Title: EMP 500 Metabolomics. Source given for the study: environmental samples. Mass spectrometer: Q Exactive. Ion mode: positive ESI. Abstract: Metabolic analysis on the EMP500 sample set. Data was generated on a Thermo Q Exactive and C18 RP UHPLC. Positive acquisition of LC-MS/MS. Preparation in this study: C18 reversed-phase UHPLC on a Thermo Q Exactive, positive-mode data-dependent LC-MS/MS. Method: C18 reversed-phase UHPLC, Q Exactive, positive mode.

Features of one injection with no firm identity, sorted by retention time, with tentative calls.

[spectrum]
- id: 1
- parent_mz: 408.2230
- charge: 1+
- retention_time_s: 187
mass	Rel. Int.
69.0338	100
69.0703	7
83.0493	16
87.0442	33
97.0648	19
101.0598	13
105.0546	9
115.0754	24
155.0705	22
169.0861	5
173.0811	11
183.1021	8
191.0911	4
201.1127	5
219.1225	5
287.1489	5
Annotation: Likely formula C18H30O9 ([M+NH4]+, ion C18H34NO9+). Likely class: Carboxylic acids and derivatives. This scan alone may not settle the call. (p = 0.91)

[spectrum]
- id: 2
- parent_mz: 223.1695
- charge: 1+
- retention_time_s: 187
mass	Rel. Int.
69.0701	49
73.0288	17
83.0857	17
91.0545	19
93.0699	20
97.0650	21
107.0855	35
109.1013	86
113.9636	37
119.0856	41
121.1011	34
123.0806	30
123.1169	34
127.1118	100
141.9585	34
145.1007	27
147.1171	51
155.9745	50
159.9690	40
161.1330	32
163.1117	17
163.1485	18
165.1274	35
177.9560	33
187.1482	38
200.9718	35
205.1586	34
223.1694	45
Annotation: Mass differences fit H2O to 205.1586, 2 H2O to 187.1482, C2H4O2 to 163.1485. Likely formula C14H22O2 ([M+H]+, ion C14H23O2+). (p = 0.82)

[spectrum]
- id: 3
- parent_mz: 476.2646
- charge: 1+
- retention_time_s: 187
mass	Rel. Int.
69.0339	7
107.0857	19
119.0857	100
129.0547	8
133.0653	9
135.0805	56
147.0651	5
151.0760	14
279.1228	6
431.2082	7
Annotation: Best ion formula, uncertain: C24H39NNaO7+. This ion alone may not settle the call. (p = 0.66)
